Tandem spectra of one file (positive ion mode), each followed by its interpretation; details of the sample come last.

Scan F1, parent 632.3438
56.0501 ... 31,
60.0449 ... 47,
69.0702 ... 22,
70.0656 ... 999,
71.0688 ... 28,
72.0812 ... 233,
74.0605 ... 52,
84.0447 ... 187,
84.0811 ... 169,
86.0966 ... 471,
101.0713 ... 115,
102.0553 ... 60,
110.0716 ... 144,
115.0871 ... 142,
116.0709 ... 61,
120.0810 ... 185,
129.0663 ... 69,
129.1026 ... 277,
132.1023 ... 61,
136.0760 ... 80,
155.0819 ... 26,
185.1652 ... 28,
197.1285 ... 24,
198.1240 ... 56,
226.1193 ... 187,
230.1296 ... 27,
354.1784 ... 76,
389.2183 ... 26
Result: Ion formula probably C30H46N7O8+. Estimated probability 0.61. Elutes at 2.9 min.
Peaks: 60.0449 C2H6NO+; 70.0656 C4H8N+; 72.0812 C4H10N+; 74.0605 C3H8NO+; 84.0447 C4H6NO+; 84.0811 C5H10N+; 86.0966 C5H12N+; 101.0713 C4H9N2O+; 102.0553 C4H8NO2+; 110.0716 C5H8N3+; 115.0871 C5H11N2O+; 116.0709 C5H10NO2+; 120.0810 C8H10N+; 129.0663 C5H9N2O2+; 129.1026 C6H13N2O+; 132.1023 C6H14NO2+; 136.0760 C8H10NO+; 198.1240 C9H16N3O2+; 226.1193 C10H16N3O3+; 354.1784 C15H24N5O5+

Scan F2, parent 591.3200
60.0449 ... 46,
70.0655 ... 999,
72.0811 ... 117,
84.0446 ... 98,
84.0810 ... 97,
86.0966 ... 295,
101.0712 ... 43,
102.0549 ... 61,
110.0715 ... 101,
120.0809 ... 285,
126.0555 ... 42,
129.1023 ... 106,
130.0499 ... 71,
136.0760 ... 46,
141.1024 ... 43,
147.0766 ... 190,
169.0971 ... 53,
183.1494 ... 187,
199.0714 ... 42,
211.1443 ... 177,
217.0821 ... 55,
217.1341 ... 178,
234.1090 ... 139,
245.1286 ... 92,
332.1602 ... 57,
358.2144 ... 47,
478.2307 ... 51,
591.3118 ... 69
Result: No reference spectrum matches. No formula scored well. Low-mass fragments fit 147.0766 C5H11N2O3+, 130.0499 C5H8NO3+, 129.1023 C6H13N2O+, 120.0809 C8H10N+, 110.0715 C5H8N3+, 102.0549 C4H8NO2+, 86.0966 C5H12N+, 84.0810 C5H10N+, 84.0446 C4H6NO+, 72.0811 C4H10N+, 70.0655 C4H8N+. Elutes at 2.7 min.

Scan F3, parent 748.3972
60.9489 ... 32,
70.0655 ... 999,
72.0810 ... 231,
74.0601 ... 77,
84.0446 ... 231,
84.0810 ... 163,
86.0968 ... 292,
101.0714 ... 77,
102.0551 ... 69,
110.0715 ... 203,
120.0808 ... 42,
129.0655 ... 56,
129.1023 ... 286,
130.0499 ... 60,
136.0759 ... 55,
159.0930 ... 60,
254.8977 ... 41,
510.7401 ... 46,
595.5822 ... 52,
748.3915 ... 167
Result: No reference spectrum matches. No formula scored well. Low-mass fragments fit 136.0759 C8H10NO+, 130.0499 C5H8NO3+, 129.1023 C6H13N2O+, 129.0655 C5H9N2O2+, 110.0715 C5H8N3+, 102.0551 C4H8NO2+, 101.0714 C4H9N2O+, 86.0968 C5H12N+, 84.0810 C5H10N+, 84.0446 C4H6NO+, 74.0601 C3H8NO+, 72.0810 C4H10N+, 70.0655 C4H8N+. Elutes at 2.7 min.

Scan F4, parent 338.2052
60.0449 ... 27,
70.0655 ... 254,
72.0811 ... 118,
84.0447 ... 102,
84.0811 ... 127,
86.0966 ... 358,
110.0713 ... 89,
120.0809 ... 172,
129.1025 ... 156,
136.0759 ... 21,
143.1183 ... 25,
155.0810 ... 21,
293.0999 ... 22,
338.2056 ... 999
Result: Ion C15H29N3NaO4+, likely [M+Na]+ of C15H29N3O4; structure open. This ion alone may not settle the call. Estimated probability 0.88. Elutes at 2.9 min.
Peaks: 60.0449 C2H6NO+; 70.0655 C4H8N+; 72.0811 C4H10N+; 84.0447 C4H6NO+; 84.0811 C5H10N+; 86.0966 C5H12N+; 110.0713 C5H8N3+; 120.0809 C8H10N+; 129.1025 C6H13N2O+; 136.0759 C8H10NO+; 143.1183 C7H15N2O+; 155.0810 C7H11N2O2+; 338.2056 C15H29N3NaO4+ precursor

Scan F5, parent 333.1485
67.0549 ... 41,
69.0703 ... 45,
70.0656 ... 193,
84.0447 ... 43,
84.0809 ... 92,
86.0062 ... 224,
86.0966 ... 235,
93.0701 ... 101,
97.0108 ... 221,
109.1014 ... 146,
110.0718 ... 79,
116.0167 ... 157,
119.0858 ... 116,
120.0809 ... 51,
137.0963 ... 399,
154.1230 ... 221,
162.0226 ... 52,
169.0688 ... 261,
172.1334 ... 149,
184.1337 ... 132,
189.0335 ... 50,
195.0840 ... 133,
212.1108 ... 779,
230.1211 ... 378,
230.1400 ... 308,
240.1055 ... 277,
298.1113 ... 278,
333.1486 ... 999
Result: Ion C14H25N2O5S+, likely [M+H]+ of C14H24N2O5S; structure open. Likely class: Carboxylic acids and derivatives. Estimated probability 0.89. Elutes at 3.0 min.
Candidates for C14H24N2O5S [M+H]+, with the chance of each: O=C(O)CCCCCCCC1NC(C(=O)NCC(=O)O)CS1 (in silico): 0.17; not listed: 0.83
Peaks: 67.0549 C5H7+; 69.0703 C5H9+; 70.0656 C4H8N+; 84.0447 C4H6NO+; 84.0809 C5H10N+; 86.0062 C3H4NS+; 86.0966 C5H12N+; 93.0701 C7H9+; 97.0108 C5H5S+; 109.1014 C8H13+; 116.0167 C4H6NOS+; 119.0858 C9H11+; 120.0809 C8H10N+; 137.0963 C9H13O+; 154.1230 C9H16NO+; 162.0226 C5H8NO3S+; 169.0688 C9H13OS+; 172.1334 C9H18NO2+; 184.1337 C10H18NO2+; 189.0335 C6H9N2O3S+; 195.0840 C11H15OS+; 212.1108 C11H18NOS+; 230.1211 C11H20NO2S+; 230.1400 C11H20NO4+; 240.1055 C12H18NO2S+; 298.1113 C14H20NO4S+; 333.1486 C14H25N2O5S+ precursor

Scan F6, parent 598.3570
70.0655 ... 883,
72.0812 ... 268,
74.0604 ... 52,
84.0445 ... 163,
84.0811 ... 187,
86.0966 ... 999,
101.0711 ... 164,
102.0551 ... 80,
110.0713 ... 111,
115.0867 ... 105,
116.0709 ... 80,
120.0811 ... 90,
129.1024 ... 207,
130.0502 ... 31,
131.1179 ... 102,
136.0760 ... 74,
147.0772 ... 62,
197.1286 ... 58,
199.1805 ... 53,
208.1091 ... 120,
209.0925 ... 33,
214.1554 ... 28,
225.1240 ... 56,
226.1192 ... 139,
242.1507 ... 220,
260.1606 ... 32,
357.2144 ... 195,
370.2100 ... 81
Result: Ion formula probably C27H48N7O8+. This ion alone may not settle the call. Estimated probability 0.56. Elutes at 2.6 min.
Peaks: 70.0655 C4H8N+; 72.0812 C4H10N+; 74.0604 C3H8NO+; 84.0445 C4H6NO+; 84.0811 C5H10N+; 86.0966 C5H12N+; 101.0711 C4H9N2O+; 102.0551 C4H8NO2+; 110.0713 C5H8N3+; 115.0867 C5H11N2O+; 116.0709 C5H10NO2+; 120.0811 C8H10N+; 129.1024 C6H13N2O+; 131.1179 C6H15N2O+; 136.0760 C8H10NO+; 147.0772 C5H11N2O3+; 197.1286 C10H17N2O2+; 199.1805 C11H23N2O+; 208.1091 C10H14N3O2+; 225.1240 C11H17N2O3+; 226.1192 C10H16N3O3+; 242.1507 C11H20N3O3+; 357.2144 C16H29N4O5+; 370.2100 C16H28N5O5+

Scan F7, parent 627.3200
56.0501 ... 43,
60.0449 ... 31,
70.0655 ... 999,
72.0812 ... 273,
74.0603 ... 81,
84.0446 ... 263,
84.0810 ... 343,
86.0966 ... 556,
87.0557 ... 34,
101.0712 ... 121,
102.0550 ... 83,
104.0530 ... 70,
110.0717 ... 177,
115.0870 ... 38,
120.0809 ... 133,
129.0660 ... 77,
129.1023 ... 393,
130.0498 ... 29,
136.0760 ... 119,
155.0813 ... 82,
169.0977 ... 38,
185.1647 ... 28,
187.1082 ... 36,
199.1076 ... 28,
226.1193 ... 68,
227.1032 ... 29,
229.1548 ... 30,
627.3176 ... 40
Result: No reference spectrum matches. Candidate ion formulas, none certain: C24H47N6O13+ (97% of fragment height). Low-mass fragments fit 136.0760 C8H10NO+, 129.1023 C6H13N2O+, 129.0660 C5H9N2O2+, 120.0809 C8H10N+, 110.0717 C5H8N3+, 102.0550 C4H8NO2+, 101.0712 C4H9N2O+, 86.0966 C5H12N+, 84.0810 C5H10N+, 84.0446 C4H6NO+, 74.0603 C3H8NO+, 72.0812 C4H10N+, 70.0655 C4H8N+. Elutes at 2.8 min.

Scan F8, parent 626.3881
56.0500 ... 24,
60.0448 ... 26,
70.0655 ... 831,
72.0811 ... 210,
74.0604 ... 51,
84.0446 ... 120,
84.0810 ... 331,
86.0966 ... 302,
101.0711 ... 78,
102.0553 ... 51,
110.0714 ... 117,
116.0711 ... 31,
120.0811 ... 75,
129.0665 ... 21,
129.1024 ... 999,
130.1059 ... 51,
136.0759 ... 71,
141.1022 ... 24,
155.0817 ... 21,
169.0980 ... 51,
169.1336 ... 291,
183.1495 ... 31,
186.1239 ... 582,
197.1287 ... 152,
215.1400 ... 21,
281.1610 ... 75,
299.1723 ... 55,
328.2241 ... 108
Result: Ion formula probably C29H52N7O8+. Estimated probability 0.75. Elutes at 2.7 min.
Peaks: 70.0655 C4H8N+; 72.0811 C4H10N+; 74.0604 C3H8NO+; 84.0446 C4H6NO+; 84.0810 C5H10N+; 86.0966 C5H12N+; 101.0711 C4H9N2O+; 102.0553 C4H8NO2+; 110.0714 C5H8N3+; 120.0811 C8H10N+; 129.1024 C6H13N2O+; 136.0759 C8H10NO+; 169.0980 C8H13N2O2+; 169.1336 C9H17N2O+; 186.1239 C8H16N3O2+; 197.1287 C10H17N2O2+; 299.1723 C13H23N4O4+

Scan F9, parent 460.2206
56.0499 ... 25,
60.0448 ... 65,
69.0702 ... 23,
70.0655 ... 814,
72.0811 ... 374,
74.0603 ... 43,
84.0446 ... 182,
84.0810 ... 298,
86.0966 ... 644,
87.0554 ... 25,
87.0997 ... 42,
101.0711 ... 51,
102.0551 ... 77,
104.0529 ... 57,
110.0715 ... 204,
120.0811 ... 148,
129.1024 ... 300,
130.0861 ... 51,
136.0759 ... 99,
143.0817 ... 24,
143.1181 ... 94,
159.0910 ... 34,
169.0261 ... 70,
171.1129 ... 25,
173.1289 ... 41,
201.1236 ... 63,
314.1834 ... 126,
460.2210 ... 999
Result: Ion C25H31N3NaO4+, likely [M+Na]+ of C25H31N3O4; structure open. Estimated probability 0.76. Elutes at 2.8 min.
Candidates for C25H31N3O4 [M+Na]+, with the chance of each: Dicoumaroyl Spermidine, O=C(C=Cc1ccc(O)cc1)NCCCCNCCCNC(=O)C=Cc1ccc(O)cc1: 0.14; O=C1CC(c2ccc(O)cc2)NCCCN(C(=O)C=Cc2ccc(O)cc2)CCCCN1: 0.13; Lunarine, O=C1CCC23C=CC(=O)NCCCCNCCCNC(=O)C=Cc4ccc(c2c4)OC3C1: 0.08; not listed: 0.65
Peaks: 60.0448 C2H6NO+; 70.0655 C4H8N+; 72.0811 C4H10N+; 74.0603 C3H8NO+; 84.0446 C4H6NO+; 84.0810 C5H10N+; 86.0966 C5H12N+; 101.0711 C4H9N2O+; 102.0551 C4H8NO2+; 110.0715 C5H8N3+; 120.0811 C8H10N+; 129.1024 C6H13N2O+; 130.0861 C6H12NO2+; 136.0759 C8H10NO+; 143.1181 C7H15N2O+; 159.0910 C10H11N2+; 169.0261 C9H6NaO2+; 173.1289 C8H17N2O2+; 201.1236 C9H17N2O3+; 314.1834 C16H25N3NaO2+; 460.2210 C25H31N3NaO4+ precursor

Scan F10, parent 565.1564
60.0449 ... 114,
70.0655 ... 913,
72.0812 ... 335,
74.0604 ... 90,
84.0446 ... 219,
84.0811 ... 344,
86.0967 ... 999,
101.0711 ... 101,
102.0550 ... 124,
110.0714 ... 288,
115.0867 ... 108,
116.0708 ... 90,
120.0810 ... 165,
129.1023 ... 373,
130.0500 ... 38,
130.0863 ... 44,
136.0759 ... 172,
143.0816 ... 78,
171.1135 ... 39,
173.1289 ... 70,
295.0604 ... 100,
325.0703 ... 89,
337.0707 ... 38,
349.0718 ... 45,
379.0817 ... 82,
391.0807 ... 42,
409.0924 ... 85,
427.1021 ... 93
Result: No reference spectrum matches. Candidate ion formulas, none certain: C27H25N4O10+ (100% of fragment height). Low-mass fragments fit 173.1289 C8H17N2O2+, 143.0816 C6H11N2O2+, 136.0759 C8H10NO+, 129.1023 C6H13N2O+, 120.0810 C8H10N+, 116.0708 C5H10NO2+, 115.0867 C5H11N2O+, 110.0714 C5H8N3+, 102.0550 C4H8NO2+, 101.0711 C4H9N2O+, 86.0967 C5H12N+, 84.0811 C5H10N+, 84.0446 C4H6NO+, 74.0604 C3H8NO+, 72.0812 C4H10N+, 70.0655 C4H8N+, 60.0449 C2H6NO+. Elutes at 2.7 min.

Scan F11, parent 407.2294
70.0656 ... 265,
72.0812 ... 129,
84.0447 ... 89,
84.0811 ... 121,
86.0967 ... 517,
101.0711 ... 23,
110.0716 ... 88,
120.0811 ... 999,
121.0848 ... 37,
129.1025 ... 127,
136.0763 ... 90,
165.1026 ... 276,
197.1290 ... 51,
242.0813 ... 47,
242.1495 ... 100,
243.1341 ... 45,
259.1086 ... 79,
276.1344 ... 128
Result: Ion C20H31N4O5+, likely [M+H]+ of C20H30N4O5; structure open. Likely class: Polypeptides. Estimated probability 0.98. Elutes at 3.0 min.
Candidates for C20H30N4O5 [M+H]+, with the chance of each: Gln-Phe-Ile, CCC(C)C(NC(=O)C(Cc1ccccc1)NC(=O)C(N)CCC(N)=O)C(=O)O: 0.15; not listed: 0.85
Peaks: 70.0656 C4H8N+; 72.0812 C4H10N+; 84.0447 C4H6NO+; 84.0811 C5H10N+; 86.0967 C5H12N+; 110.0716 C5H8N3+; 120.0811 C8H10N+; 129.1025 C6H13N2O+; 136.0763 C8H10NO+; 165.1026 C9H13N2O+; 197.1290 C10H17N2O2+; 242.1495 C11H20N3O3+; 243.1341 C11H19N2O4+; 259.1086 C14H15N2O3+; 276.1344 C14H18N3O3+

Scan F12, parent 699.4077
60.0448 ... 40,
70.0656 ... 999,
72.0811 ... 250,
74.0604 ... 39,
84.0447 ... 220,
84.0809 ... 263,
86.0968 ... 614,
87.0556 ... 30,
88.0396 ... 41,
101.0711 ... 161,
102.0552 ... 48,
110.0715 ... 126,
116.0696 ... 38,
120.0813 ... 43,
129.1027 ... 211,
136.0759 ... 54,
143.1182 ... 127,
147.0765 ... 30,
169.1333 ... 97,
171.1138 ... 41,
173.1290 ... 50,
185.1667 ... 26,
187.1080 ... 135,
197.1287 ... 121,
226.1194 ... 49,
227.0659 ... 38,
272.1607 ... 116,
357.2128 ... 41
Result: [2M+H]+ of C18H27N3O4; a weak lead is Ala-Leu-Phe, CC(C)CC(NC(=O)C(C)N)C(=O)NC(Cc1ccccc1)C(=O)O or something close to it. This ion alone may not settle the call. Estimated probability 0.50. Elutes at 2.8 min.
Peaks: 70.0656 C4H8N+; 72.0811 C4H10N+; 84.0447 C4H6NO+; 84.0809 C5H10N+; 86.0968 C5H12N+; 88.0396 C3H6NO2+; 101.0711 C4H9N2O+; 102.0552 C4H8NO2+; 110.0715 C5H8N3+; 120.0813 C8H10N+; 129.1027 C6H13N2O+; 136.0759 C8H10NO+; 143.1182 C7H15N2O+; 169.1333 C9H17N2O+; 171.1138 C8H15N2O2+; 173.1290 C8H17N2O2+; 187.1080 C8H15N2O3+; 197.1287 C10H17N2O2+; 226.1194 C10H16N3O3+; 272.1607 C12H22N3O4+; 357.2128 C16H29N4O5+

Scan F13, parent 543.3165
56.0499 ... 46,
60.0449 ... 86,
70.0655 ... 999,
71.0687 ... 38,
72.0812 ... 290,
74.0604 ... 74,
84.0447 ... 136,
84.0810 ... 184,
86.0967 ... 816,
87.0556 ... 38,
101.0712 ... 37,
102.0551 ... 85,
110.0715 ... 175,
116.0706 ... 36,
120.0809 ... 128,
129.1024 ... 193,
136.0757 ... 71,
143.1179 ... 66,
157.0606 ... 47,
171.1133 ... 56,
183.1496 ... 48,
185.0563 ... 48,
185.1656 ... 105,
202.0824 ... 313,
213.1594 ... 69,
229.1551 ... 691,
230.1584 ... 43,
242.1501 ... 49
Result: Ion formula probably C24H43N6O8+. This spectrum alone may not be enough to confirm it. Estimated probability 0.59. Elutes at 2.8 min.
Peaks: 56.0499 C3H6N+; 60.0449 C2H6NO+; 70.0655 C4H8N+; 72.0812 C4H10N+; 74.0604 C3H8NO+; 84.0447 C4H6NO+; 84.0810 C5H10N+; 86.0967 C5H12N+; 102.0551 C4H8NO2+; 110.0715 C5H8N3+; 120.0809 C8H10N+; 129.1024 C6H13N2O+; 136.0757 C8H10NO+; 143.1179 C7H15N2O+; 157.0606 C6H9N2O3+; 171.1133 C8H15N2O2+; 183.1496 C10H19N2O+; 185.0563 C7H9N2O4+; 185.1656 C10H21N2O+; 202.0824 C7H12N3O4+; 213.1594 C11H21N2O2+; 229.1551 C11H21N2O3+; 242.1501 C11H20N3O3+

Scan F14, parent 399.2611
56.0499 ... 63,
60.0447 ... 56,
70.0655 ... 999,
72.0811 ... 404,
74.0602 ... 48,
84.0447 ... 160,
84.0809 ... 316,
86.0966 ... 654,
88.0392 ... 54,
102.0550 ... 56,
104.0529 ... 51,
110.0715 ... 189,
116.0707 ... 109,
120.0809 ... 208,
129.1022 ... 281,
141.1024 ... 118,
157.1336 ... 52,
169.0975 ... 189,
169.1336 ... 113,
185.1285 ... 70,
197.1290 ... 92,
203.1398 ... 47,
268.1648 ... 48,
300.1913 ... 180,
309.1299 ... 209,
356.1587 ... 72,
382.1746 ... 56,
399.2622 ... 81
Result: Ion formula probably C19H35N4O5+. This ion alone may not settle the call. Estimated probability 0.63. Elutes at 2.6 min.
Peaks: 56.0499 C3H6N+; 60.0447 C2H6NO+; 70.0655 C4H8N+; 72.0811 C4H10N+; 74.0602 C3H8NO+; 84.0447 C4H6NO+; 84.0809 C5H10N+; 86.0966 C5H12N+; 88.0392 C3H6NO2+; 102.0550 C4H8NO2+; 110.0715 C5H8N3+; 116.0707 C5H10NO2+; 120.0809 C8H10N+; 129.1022 C6H13N2O+; 141.1024 C7H13N2O+; 157.1336 C8H17N2O+; 169.0975 C8H13N2O2+; 169.1336 C9H17N2O+; 185.1285 C9H17N2O2+; 197.1290 C10H17N2O2+; 203.1398 C9H19N2O3+; 300.1913 C14H26N3O4+; 399.2622 C19H35N4O5+ precursor

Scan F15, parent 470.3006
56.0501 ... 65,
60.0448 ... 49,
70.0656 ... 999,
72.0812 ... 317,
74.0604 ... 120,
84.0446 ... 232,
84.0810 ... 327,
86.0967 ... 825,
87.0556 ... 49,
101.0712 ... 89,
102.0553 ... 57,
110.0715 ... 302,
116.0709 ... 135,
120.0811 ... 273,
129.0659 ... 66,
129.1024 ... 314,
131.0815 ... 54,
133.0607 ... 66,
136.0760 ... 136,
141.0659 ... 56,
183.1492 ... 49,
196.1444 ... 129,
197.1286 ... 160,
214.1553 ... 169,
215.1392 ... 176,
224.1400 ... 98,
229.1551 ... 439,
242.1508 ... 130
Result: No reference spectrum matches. Candidate ion formulas, none certain: C27H40N3O4+ (100% of fragment height). Low-mass fragments fit 141.0659 C6H9N2O2+, 136.0760 C8H10NO+, 131.0815 C5H11N2O2+, 129.1024 C6H13N2O+, 129.0659 C5H9N2O2+, 120.0811 C8H10N+, 116.0709 C5H10NO2+, 110.0715 C5H8N3+, 102.0553 C4H8NO2+, 101.0712 C4H9N2O+, 86.0967 C5H12N+, 84.0810 C5H10N+, 84.0446 C4H6NO+, 74.0604 C3H8NO+, 72.0812 C4H10N+, 70.0656 C4H8N+, 56.0501 C3H6N+. Elutes at 3.0 min.

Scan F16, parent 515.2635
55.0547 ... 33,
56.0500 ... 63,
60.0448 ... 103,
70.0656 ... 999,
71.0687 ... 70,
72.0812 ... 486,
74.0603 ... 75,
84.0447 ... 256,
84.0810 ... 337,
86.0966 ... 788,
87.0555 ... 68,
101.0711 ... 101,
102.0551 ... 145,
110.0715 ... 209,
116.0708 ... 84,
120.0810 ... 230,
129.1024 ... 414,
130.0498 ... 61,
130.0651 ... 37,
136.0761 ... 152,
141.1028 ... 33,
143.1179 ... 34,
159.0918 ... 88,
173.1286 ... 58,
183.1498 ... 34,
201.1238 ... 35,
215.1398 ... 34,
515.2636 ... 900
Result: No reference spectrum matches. No formula scored well. Low-mass fragments fit 173.1286 C8H17N2O2+, 159.0918 C10H11N2+, 136.0761 C8H10NO+, 130.0498 C5H8NO3+, 129.1024 C6H13N2O+, 120.0810 C8H10N+, 116.0708 C5H10NO2+, 110.0715 C5H8N3+, 102.0551 C4H8NO2+, 101.0711 C4H9N2O+, 87.0555 C3H7N2O+, 86.0966 C5H12N+, 84.0810 C5H10N+, 84.0447 C4H6NO+, 74.0603 C3H8NO+, 72.0812 C4H10N+, 70.0656 C4H8N+, 60.0448 C2H6NO+, 56.0500 C3H6N+. Elutes at 2.6 min.

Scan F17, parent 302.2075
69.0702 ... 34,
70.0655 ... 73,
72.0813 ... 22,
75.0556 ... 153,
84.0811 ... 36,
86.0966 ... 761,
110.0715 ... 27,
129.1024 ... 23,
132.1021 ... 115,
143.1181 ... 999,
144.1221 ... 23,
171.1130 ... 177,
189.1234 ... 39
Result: [M+H]+ of C14H27N3O4; a weak lead is Gly-Leu-Ile, CCC(C)C(NC(=O)C(CC(C)C)NC(=O)CN)C(=O)O or something close to it. Estimated probability 0.50. Elutes at 2.6 min.
Candidates for C14H27N3O4 [M+H]+, with the chance of each: Gly-Ile-Ile, CCC(C)C(NC(=O)C(NC(=O)CN)C(C)CC)C(=O)O: 0.17; Gly-Leu-Ile, CCC(C)C(NC(=O)C(CC(C)C)NC(=O)CN)C(=O)O: 0.05; Gly-Ile-Leu, CCC(C)C(NC(=O)CN)C(=O)NC(CC(C)C)C(=O)O: 0.04; not listed: 0.74
Peaks: 70.0655 C4H8N+; 75.0556 C2H7N2O+; 86.0966 C5H12N+; 132.1021 C6H14NO2+; 143.1181 C7H15N2O+; 171.1130 C8H15N2O2+

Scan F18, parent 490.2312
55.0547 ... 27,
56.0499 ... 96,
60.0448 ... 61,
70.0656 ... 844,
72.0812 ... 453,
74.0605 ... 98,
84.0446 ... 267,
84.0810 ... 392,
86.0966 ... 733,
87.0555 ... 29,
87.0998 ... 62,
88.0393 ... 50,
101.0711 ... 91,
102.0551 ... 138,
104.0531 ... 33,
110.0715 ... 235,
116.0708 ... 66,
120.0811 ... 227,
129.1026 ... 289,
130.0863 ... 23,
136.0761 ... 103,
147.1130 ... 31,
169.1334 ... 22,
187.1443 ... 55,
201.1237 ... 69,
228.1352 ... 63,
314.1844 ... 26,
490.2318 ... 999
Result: [M+Na]+ of C26H33N3O5; a weak lead is COc1cc(C=CC(=O)N(CCCCN)CCCNC(=O)C=Cc2ccc(O)cc2)ccc1O or something close to it. This ion alone may not settle the call. Estimated probability 0.51. Elutes at 3.0 min.
Peaks: 56.0499 C3H6N+; 60.0448 C2H6NO+; 70.0656 C4H8N+; 72.0812 C4H10N+; 74.0605 C3H8NO+; 84.0446 C4H6NO+; 84.0810 C5H10N+; 86.0966 C5H12N+; 88.0393 C3H6NO2+; 101.0711 C4H9N2O+; 102.0551 C4H8NO2+; 110.0715 C5H8N3+; 116.0708 C5H10NO2+; 120.0811 C8H10N+; 129.1026 C6H13N2O+; 136.0761 C8H10NO+; 187.1443 C9H19N2O2+; 201.1237 C9H17N2O3+; 228.1352 C10H18N3O3+; 490.2318 C26H33N3NaO5+ precursor

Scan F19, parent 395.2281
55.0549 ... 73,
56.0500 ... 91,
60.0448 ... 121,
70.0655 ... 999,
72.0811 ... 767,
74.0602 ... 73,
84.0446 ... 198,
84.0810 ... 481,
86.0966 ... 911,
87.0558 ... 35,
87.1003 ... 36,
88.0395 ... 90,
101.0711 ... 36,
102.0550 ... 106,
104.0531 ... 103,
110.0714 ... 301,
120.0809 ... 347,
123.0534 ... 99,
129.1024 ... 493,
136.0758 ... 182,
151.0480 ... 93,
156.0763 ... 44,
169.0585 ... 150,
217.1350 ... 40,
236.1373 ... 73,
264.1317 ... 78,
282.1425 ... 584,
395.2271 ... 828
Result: Ion formula probably C17H32N4NaO5+. Estimated probability 0.69. Elutes at 2.7 min.
Peaks: 55.0549 C4H7+; 56.0500 C3H6N+; 60.0448 C2H6NO+; 70.0655 C4H8N+; 72.0811 C4H10N+; 74.0602 C3H8NO+; 84.0446 C4H6NO+; 84.0810 C5H10N+; 86.0966 C5H12N+; 88.0395 C3H6NO2+; 102.0550 C4H8NO2+; 110.0714 C5H8N3+; 120.0809 C8H10N+; 123.0534 C4H8N2NaO+; 129.1024 C6H13N2O+; 136.0758 C8H10NO+; 151.0480 C5H8N2NaO2+; 156.0763 C6H10N3O2+; 169.0585 C5H10N2NaO3+; 236.1373 C10H19N3NaO2+; 264.1317 C11H19N3NaO3+; 282.1425 C11H21N3NaO4+; 395.2271 C17H32N4NaO5+ precursor

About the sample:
Organism or sample type: Mus musculus
Mass spectrometer: Q Exactive
Sample metadata: material: stomach; method: reverse phase C18, positive ESI, Q Exactive; extract: methanol-water (1:1)
Project: ABX 3D Mouse Plates 1-16
Tags: 3DMouse
MassIVE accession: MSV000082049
